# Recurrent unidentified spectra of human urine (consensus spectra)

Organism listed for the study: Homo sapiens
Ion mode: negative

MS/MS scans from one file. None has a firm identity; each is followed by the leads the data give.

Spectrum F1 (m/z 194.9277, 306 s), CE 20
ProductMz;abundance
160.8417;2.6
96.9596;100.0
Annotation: Reads as inorganic or metal-containing ion. Confidence 0.80.

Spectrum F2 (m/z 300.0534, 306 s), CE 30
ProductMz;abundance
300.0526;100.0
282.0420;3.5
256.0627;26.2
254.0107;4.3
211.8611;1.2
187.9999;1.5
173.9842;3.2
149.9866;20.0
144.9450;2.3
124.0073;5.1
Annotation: Losses from the precursor: H2O to 282.0420, CO2 to 256.0627, C2H6O to 254.0107.

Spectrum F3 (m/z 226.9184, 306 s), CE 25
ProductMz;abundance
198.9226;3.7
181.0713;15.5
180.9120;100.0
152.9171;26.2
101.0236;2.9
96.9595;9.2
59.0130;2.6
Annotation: Reads as inorganic or metal-containing ion. Confidence 0.80.

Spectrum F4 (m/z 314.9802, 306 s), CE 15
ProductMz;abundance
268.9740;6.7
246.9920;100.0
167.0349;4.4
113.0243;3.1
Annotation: Candidate ion formulas, none certain: C12H8FO5S2-, score 0.28.

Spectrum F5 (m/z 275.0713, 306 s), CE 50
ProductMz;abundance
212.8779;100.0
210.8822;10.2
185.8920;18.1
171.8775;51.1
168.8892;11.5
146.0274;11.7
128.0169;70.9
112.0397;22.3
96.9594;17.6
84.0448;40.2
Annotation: Peaks explained: 128.0169 C5H6NOS-, 112.0397 C5H6NO2-, 84.0448 C4H6NO-. Tentative composition C10H15N2O5S-.

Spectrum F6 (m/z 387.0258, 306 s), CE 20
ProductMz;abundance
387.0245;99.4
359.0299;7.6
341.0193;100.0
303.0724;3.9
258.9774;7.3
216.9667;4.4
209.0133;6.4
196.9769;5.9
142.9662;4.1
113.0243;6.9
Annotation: Candidate ion formulas, none certain: C12H11N4O9S-, score 0.20; C14H12ClN2O9-, score 0.17; C13H17Cl2O9-, score 0.15. Losses from the precursor: CH2O2 to 341.0193. Small ions: 113.0243 C5H5O3-.

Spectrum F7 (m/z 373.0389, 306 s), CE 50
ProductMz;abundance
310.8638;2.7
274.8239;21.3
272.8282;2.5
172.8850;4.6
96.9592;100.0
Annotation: Candidate ion formulas, none certain: C18H13O7S-, score 0.46.

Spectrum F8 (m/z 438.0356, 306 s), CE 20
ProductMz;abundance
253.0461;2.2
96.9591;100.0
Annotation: Reads as inorganic or metal-containing ion. Confidence 0.80.

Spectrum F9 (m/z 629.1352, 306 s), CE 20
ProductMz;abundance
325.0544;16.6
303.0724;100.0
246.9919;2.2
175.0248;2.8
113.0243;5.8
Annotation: Candidate ion formulas, none certain: C20H30N4O17P-, score 0.12. Small ions: 113.0243 C5H5O3-.

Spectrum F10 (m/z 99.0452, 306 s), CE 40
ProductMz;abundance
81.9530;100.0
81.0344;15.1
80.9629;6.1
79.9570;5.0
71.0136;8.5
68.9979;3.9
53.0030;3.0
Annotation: Main product ions: 81.0344 C5H5O-, 71.0136 C3H3O2-. C5H7O2-; most likely C5H8O2 as [M-H]-. No structure assigned.

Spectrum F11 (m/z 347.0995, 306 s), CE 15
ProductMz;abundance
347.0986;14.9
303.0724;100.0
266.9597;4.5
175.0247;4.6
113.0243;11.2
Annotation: Candidate ion formulas, none certain: C14H19O10-, score 0.83; C15H15N4O6-, score 0.11. Small ions: 113.0243 C5H5O3-.

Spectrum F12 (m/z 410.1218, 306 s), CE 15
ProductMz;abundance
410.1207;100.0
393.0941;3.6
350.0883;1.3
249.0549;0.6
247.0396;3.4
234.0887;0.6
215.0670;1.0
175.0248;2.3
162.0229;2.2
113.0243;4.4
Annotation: Candidate ion formulas, none certain: C17H20N3O9-, score 0.83. The first would be C17H21N3O9 as [M-H]-. Losses from the precursor: NH3 to 393.0941, C6H8O6 to 234.0887. Small ions: 113.0243 C5H5O3-.

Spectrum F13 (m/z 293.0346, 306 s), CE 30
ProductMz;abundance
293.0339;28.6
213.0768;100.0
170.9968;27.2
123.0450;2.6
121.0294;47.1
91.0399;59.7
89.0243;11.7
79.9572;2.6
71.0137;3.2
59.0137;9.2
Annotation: Candidate ion formulas, none certain: C10H13O8S-, score 0.83; C11H9N4O4S-, score 0.12. The first would be C10H14O8S as [M-H]-. Losses from the precursor: SO3 to 213.0768. Small ions: 91.0399 C3H7O3-, 89.0243 C3H5O3-, 59.0137 C2H3O2-.

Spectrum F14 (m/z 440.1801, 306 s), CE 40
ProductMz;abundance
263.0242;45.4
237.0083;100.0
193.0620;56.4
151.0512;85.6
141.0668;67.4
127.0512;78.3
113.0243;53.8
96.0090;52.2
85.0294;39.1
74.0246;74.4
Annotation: Small ions: 113.0243 C5H5O3-, 96.0090 C4H2NO2-, 85.0294 C4H5O2-, 74.0246 C2H4NO2-.

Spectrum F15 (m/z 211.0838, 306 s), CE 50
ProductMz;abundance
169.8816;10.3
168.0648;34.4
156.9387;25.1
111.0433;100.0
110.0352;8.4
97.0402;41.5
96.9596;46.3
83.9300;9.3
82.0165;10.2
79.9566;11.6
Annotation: Fragments: 110.0352 C4H4N3O-, 97.0402 C4H5N2O-. Tentative composition C8H11N4O3-. Confidence 0.59.

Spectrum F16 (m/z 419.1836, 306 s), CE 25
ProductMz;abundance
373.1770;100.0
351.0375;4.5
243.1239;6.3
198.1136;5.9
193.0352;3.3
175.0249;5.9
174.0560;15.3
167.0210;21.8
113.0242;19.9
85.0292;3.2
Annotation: Candidate ion formulas, none certain: C21H27N2O7-, score 0.90. Assuming C21H27N2O7-: assigned ions: 373.1770 C20H25N2O5-, 167.0210 C4H7O7-, 113.0242 C5H5O3-. Losses from the precursor: CH2O2 to 373.1770.

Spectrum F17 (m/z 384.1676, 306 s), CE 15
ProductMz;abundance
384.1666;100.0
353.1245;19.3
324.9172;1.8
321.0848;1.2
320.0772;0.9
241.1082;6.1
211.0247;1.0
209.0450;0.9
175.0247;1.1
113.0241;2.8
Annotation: Candidate ion formulas, none certain: C18H26NO8-, score 0.68; C19H30NO3S2-, score 0.09. The first would be C18H27NO8 as [M-H]-. Losses from the precursor: CH5N to 353.1245. Small ions: 113.0241 C5H5O3-.

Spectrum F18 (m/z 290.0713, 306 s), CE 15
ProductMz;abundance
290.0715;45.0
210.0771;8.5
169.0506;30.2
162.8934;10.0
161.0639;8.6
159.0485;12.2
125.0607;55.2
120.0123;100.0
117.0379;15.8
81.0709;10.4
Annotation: Tentative composition C11H16NO6S-. Class: Carboxylic acids and derivatives. Confidence 0.57.

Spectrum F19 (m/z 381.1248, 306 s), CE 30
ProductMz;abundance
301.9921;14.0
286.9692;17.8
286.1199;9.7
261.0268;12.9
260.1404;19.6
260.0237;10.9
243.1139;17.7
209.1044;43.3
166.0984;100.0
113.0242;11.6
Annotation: Candidate ion formulas, none certain: C16H21N4O5S-, score 0.21. Small ions: 113.0242 C5H5O3-.

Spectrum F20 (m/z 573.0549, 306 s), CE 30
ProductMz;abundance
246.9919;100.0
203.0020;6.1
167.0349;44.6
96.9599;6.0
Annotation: Candidate ion formulas, none certain: C22H21O16S-, score 0.60. The first would be C22H22O16S as [M-H]-. Assuming C22H21O16S-: fragments: 246.9919 C8H7O7S-, 203.0020 C7H7O5S-, 167.0349 C8H7O4-, 96.9599 HO4S-.

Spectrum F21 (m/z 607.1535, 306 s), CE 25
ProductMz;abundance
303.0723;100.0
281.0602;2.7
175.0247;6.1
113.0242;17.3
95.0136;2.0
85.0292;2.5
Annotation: The ion at 303.0723 would be the monomer if this is a proton-bound dimer. Candidate ion formulas, none certain: C25H27N4O14-, score 0.14. Small ions: 113.0242 C5H5O3-.

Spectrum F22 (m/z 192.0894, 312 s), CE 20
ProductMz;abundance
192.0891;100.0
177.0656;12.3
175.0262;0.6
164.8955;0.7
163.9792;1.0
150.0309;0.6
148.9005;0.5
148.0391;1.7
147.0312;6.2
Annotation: C8H10N5O-; most likely C8H11N5O as [M-H]-. No structure assigned. Confidence 0.90.

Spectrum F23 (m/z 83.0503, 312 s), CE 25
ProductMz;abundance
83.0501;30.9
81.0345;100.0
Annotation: C5H7O-; most likely C5H8O as [M-H]-. No structure assigned.

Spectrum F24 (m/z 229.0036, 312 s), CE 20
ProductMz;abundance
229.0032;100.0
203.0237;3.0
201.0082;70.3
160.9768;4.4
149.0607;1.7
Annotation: Candidate ion formulas, none certain: C5H9O8S-, score 0.46. Losses from the precursor: CO to 201.0082.

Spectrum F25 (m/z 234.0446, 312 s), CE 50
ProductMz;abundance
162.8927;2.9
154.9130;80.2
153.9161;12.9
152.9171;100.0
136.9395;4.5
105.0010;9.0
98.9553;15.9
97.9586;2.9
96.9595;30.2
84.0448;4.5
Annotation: Main product ions: 105.0010 C3H5O2S-, 96.9595 HO4S-. C8H12NO5S-; most likely C8H13NO5S as [M-H]-. No structure assigned. Much of the strong signal is not assigned to this ion.

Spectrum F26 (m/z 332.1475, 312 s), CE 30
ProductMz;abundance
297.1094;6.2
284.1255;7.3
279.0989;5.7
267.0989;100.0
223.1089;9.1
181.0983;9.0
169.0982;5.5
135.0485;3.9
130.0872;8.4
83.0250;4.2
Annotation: C13H22N3O7-; most likely C13H23N3O7 as [M-H]-. No structure assigned. Class: Polypeptides. A better scan would help confirm this. Confidence 0.93.

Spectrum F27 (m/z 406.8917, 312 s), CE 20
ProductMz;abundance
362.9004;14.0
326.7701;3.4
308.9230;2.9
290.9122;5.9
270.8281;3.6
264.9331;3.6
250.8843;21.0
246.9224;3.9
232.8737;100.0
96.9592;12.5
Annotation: Reads as inorganic or metal-containing ion. Confidence 0.80.

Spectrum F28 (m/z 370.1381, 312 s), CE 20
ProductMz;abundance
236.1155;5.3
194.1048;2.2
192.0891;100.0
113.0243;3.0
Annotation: Candidate ion formulas, none certain: C13H24NO11-, score 0.12.

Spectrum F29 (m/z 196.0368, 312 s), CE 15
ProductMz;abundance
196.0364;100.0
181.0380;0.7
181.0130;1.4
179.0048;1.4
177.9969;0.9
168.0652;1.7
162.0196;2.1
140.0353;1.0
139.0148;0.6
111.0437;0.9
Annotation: Tentative composition C7H6N3O4-.

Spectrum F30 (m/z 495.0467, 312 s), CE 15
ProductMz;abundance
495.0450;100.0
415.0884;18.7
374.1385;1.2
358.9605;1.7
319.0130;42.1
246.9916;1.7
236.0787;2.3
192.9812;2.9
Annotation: Losses from the precursor: SO3 to 415.0884, C6H8O6 to 319.0130.

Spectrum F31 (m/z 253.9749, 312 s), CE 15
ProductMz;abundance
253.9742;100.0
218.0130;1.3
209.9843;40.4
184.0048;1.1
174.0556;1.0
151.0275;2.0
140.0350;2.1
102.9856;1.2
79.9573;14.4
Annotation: Losses from the precursor: CO2 to 209.9843.

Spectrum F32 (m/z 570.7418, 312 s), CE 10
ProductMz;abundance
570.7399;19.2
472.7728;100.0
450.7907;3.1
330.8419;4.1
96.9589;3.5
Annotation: Reads as inorganic or metal-containing ion. Confidence 0.80.

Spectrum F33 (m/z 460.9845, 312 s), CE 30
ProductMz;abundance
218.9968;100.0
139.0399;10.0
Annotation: Candidate ion formulas, none certain: C16H13O12S2-, score 0.47.

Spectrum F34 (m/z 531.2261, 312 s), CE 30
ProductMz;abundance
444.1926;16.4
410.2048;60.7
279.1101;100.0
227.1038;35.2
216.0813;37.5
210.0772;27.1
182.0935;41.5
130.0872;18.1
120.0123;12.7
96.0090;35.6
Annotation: Small ions: 96.0090 C4H2NO2-.
